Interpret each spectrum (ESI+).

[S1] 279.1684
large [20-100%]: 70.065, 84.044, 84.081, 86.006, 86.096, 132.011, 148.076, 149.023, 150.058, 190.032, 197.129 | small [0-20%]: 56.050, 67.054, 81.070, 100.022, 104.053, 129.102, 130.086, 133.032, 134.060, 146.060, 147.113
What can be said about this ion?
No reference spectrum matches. No confident formula. By mass alone: 147.113 C6H15N2O2+, 130.086 C6H12NO2+, 129.102 C6H13N2O+, 86.096 C5H12N+, 84.081 C5H10N+, 84.044 C4H6NO+, 81.070 C6H9+, 70.065 C4H8N+, 67.054 C5H7+, 56.050 C3H6N+. Elutes at 0.7 min.

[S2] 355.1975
large [20-100%]: 70.065 [C4H8N+], 116.071 [C5H10NO2+], 141.102 [C7H13N2O+], 169.097 [C8H13N2O2+], 240.134 [C11H18N3O3+], 355.198 [C16H27N4O5+ (precursor)] | small [0-20%]: 72.081 [C4H10N+], 84.044 [C4H6NO+], 84.081 [C5H10N+], 86.096 [C5H12N+], 110.071 [C5H8N3+], 120.081, 129.102 [C6H13N2O+], 136.076 [C8H10NO+], 187.108 [C8H15N2O3+], 284.160 [C13H22N3O4+ (C3H5NO lost)]
Which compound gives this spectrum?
[M+H]+ of C16H26N4O5; probably CC(N)C(=O)N1CCCC1C(=O)NC(C)C(=O)N1CCCC1C(=O)O or a near isomer. Likely class: Polypeptides. Estimated probability 0.77. Elutes at 0.7 min.
Candidates for C16H26N4O5 [M+H]+, with the chance of each: CC(N)C(=O)N1CCCC1C(=O)NC(C)C(=O)N1CCCC1C(=O)O: 0.77; other: 0.23

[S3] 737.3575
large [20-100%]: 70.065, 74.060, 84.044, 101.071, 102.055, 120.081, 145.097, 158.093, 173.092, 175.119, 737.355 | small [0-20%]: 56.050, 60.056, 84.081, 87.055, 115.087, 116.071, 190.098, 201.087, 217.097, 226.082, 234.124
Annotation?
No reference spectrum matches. No confident formula. By mass alone: 173.092 C7H13N2O3+, 158.093 C6H12N3O2+, 145.097 C6H13N2O2+, 120.081 C8H10N+, 116.071 C5H10NO2+, 115.087 C5H11N2O+, 102.055 C4H8NO2+, 101.071 C4H9N2O+, 87.055 C3H7N2O+, 84.081 C5H10N+, 84.044 C4H6NO+, 74.060 C3H8NO+, 70.065 C4H8N+, 56.050 C3H6N+. Elutes at 1.3 min.

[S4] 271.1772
large [20-100%]: 57.070 [C4H9+], 69.070 [C5H9+], 70.065 [C4H8N+], 72.081 [C4H10N+], 81.070 [C6H9+], 84.081 [C5H10N+], 86.096 [C5H12N+], 95.086 [C7H11+] | small [0-20%]: 55.055 [C4H7+], 67.054 [C5H7+], 71.086 [C5H11+], 83.086 [C6H11+], 84.044 [C4H6NO+], 93.070 [C7H9+], 97.101 [C7H13+], 109.101 [C8H13+], 110.071 [C5H8N3+], 112.087 [C5H10N3+], 116.071 [C5H10NO2+], 129.102 [C6H13N2O+], 185.164 [C10H21N2O+ (C2H2N2O2 lost)], 217.195
What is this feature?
Ion formula probably C12H23N4O3+. Estimated probability 0.53. Elutes at 1.9 min.
Candidates for C12H22N4O3 [M+H]+, with the chance of each: CCCC=CC(=O)NC(CCCNC(=N)N)C(=O)O (in silico): 0.11; other: 0.89

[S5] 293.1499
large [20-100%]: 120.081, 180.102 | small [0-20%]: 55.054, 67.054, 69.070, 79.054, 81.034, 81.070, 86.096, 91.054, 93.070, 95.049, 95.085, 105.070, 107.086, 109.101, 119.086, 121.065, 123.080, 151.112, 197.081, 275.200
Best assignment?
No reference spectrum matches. Tentative formulas, best first: C15H21N2O4+, score 0.40. By mass alone: 151.112 C10H15O+, 121.065 C8H9O+, 120.081 C8H10N+, 119.086 C9H11+, 109.101 C8H13+, 107.086 C8H11+, 105.070 C8H9+, 95.085 C7H11+, 95.049 C6H7O+, 93.070 C7H9+, 91.054 C7H7+, 86.096 C5H12N+, 81.070 C6H9+, 81.034 C5H5O+, 79.054 C6H7+, 69.070 C5H9+, 67.054 C5H7+, 55.054 C4H7+. Elutes at 2.4 min.

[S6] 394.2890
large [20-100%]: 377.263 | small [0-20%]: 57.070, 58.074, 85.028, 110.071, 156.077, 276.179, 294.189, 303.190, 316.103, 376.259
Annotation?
Ion formula probably C21H37N4O3+. What was isolated is the M+1 isotope of that ion. Elutes at 2.8 min.

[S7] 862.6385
large [20-100%]: 369.279 [C25H37O2+], 387.289 [C25H39O3+] | small [0-20%]: 81.070 [C6H9+], 95.085 [C7H11+], 105.070 [C8H9+], 107.086 [C8H11+], 115.075 [C6H11O2+], 119.086 [C9H11+], 133.101 [C10H13+], 145.101 [C11H13+], 147.117 [C11H15+], 159.117 [C12H15+], 199.148 [C15H19+], 209.133 [C16H17+], 213.164 [C16H21+], 227.143 [C16H19O+], 227.179 [C17H23+], 299.258 [C18H35O3+], 319.242 [C24H31+], 337.252 [C24H33O+], 405.300 [C25H41O4+], 440.337 [C25H46NO5+]
Best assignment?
Tentatively Cholic Acid, Methyl Ester, COC(=O)CCC(C)C1CCC2C3C(O)CC4CC(O)CCC4(C)C3CC(O)C12C or a related isomer (C25H42O5, [2M+NH4]+). This ion alone may not settle the call. Estimated probability 0.53. Elutes at 2.9 min.

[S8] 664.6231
large [20-100%]: 59.049 [C3H7O+], 60.045 [C2H6NO+], 67.054 [C5H7+], 81.070 [C6H9+], 95.086 [C7H11+], 264.269 [C18H34N+], 282.279 [C18H36NO+], 300.291 [C18H38NO2+], 646.612 [C42H80NO3+ (H2O lost)], 664.624 [C42H82NO4+ (precursor)] | small [0-20%]: 55.055 [C4H7+], 56.050 [C3H6N+], 57.034 [C3H5O+], 57.070 [C4H9+], 69.070 [C5H9+], 79.054 [C6H7+], 82.065 [C5H8N+], 83.086 [C6H11+], 87.044 [C4H7O2+], 93.070 [C7H9+], 117.091 [C6H13O2+], 318.299 [C18H40NO3+]
Identity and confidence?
Probably Cer 42:2;O3, C42H81NO4, as [M+H]+. Estimated probability 0.71. Elutes at 4.5 min.

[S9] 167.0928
large [20-100%]: 109.076 [C6H9N2+ (CH2N2O lost)], 125.082 [C5H9N4+ (C2H2O lost)], 150.103 | small [0-20%]: 56.050 [C3H6N+], 59.061 [C2H7N2+], 68.050 [C4H6N+ (C3H5N3O lost)], 70.065 [C4H8N+ (C3H3N3O lost)], 82.065 [C5H8N+ (C2H3N3O lost)], 83.060 [C4H7N2+ (C3H4N2O lost)], 84.081 [C5H10N+ (C2HN3O lost)], 85.076 [C4H9N2+ (C3H2N2O lost)], 97.076 [C5H9N2+ (C2H2N2O lost)], 98.071 [C4H8N3+ (C3H3NO lost)], 110.072 [C5H8N3+ (C2H3NO lost)], 110.084, 111.092 [C6H11N2+ (CN2O lost)], 112.087 [C5H10N3+ (C2HNO lost)], 121.084, 124.087 [C6H10N3+ (HNCO lost)], 126.103, 138.103, 167.093 [C7H11N4O+ (precursor)]
Best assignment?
Ion C7H11N4O+, likely [M+H]+ of C7H10N4O; structure open. Likely class: Organonitrogen compounds. Estimated probability 0.89. Elutes at 5.4 min.
Candidates for C7H10N4O [M+H]+, with the chance of each: CC(=O)Nc1nc(C)nc(C)n1 (in silico): 0.09; CC(=O)Nc1nnc(C)c(C)n1 (in silico): 0.05; N-(4-amino-2-methylpyrimidin-5-yl)acetamide, CC(=O)Nc1cnc(C)nc1N: 0.04; other: 0.82

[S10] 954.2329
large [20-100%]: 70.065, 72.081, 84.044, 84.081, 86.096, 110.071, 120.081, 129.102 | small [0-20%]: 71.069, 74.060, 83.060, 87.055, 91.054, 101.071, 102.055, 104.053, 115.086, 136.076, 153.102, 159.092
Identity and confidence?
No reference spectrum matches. No confident formula. By mass alone: 159.092 C10H11N2+, 136.076 C8H10NO+, 129.102 C6H13N2O+, 120.081 C8H10N+, 115.086 C5H11N2O+, 110.071 C5H8N3+, 102.055 C4H8NO2+, 101.071 C4H9N2O+, 91.054 C7H7+, 87.055 C3H7N2O+, 86.096 C5H12N+, 84.081 C5H10N+, 84.044 C4H6NO+, 83.060 C4H7N2+, 74.060 C3H8NO+, 72.081 C4H10N+, 70.065 C4H8N+. Elutes at 5.9 min.

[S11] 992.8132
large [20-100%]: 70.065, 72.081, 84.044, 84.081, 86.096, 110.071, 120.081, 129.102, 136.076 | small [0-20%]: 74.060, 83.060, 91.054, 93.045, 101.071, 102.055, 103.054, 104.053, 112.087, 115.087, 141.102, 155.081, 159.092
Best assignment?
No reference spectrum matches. No confident formula. By mass alone: 136.076 C8H10NO+, 129.102 C6H13N2O+, 120.081 C8H10N+, 112.087 C5H10N3+, 110.071 C5H8N3+, 103.054 C8H7+, 102.055 C4H8NO2+, 101.071 C4H9N2O+, 93.045 C5H5N2+, 91.054 C7H7+, 86.096 C5H12N+, 84.081 C5H10N+, 84.044 C4H6NO+, 83.060 C4H7N2+, 74.060 C3H8NO+, 72.081 C4H10N+, 70.065 C4H8N+. Elutes at 6.1 min.

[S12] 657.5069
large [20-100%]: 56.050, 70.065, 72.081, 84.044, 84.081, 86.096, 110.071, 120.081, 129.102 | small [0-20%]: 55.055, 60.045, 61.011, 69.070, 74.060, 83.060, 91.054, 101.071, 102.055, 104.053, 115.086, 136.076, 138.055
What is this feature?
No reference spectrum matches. No confident formula. By mass alone: 136.076 C8H10NO+, 129.102 C6H13N2O+, 120.081 C8H10N+, 110.071 C5H8N3+, 102.055 C4H8NO2+, 86.096 C5H12N+, 84.081 C5H10N+, 84.044 C4H6NO+, 83.060 C4H7N2+, 74.060 C3H8NO+, 72.081 C4H10N+, 70.065 C4H8N+, 69.070 C5H9+, 60.045 C2H6NO+, 56.050 C3H6N+. Elutes at 6.1 min.

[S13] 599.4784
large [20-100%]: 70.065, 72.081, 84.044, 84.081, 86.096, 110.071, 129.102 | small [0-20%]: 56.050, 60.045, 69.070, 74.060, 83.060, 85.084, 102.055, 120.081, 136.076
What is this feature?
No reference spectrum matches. No confident formula. By mass alone: 136.076 C8H10NO+, 129.102 C6H13N2O+, 120.081 C8H10N+, 110.071 C5H8N3+, 102.055 C4H8NO2+, 86.096 C5H12N+, 84.081 C5H10N+, 84.044 C4H6NO+, 72.081 C4H10N+, 70.065 C4H8N+, 56.050 C3H6N+. Elutes at 6.1 min.

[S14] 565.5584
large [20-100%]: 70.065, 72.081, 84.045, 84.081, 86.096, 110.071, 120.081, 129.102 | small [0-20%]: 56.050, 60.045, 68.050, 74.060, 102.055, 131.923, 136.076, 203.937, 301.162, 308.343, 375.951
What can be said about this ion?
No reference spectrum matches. No confident formula. By mass alone: 136.076 C8H10NO+, 129.102 C6H13N2O+, 120.081 C8H10N+, 110.071 C5H8N3+, 102.055 C4H8NO2+, 86.096 C5H12N+, 84.081 C5H10N+, 84.045 C4H6NO+, 72.081 C4H10N+, 70.065 C4H8N+, 60.045 C2H6NO+, 56.050 C3H6N+. Elutes at 6.2 min.

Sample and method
Species: Mus musculus
Mass spectrometer: Q Exactive
Distance from anus: 15 cm
Treatment: Trypanosoma cruzi infection
Setting: ileum
Material: small intestine tissue
Method: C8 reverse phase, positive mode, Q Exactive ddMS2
Time: 89 days post infection
Health: Chagas disease
Dataset: Mice GIMap Small-Intestine Positive
Accession: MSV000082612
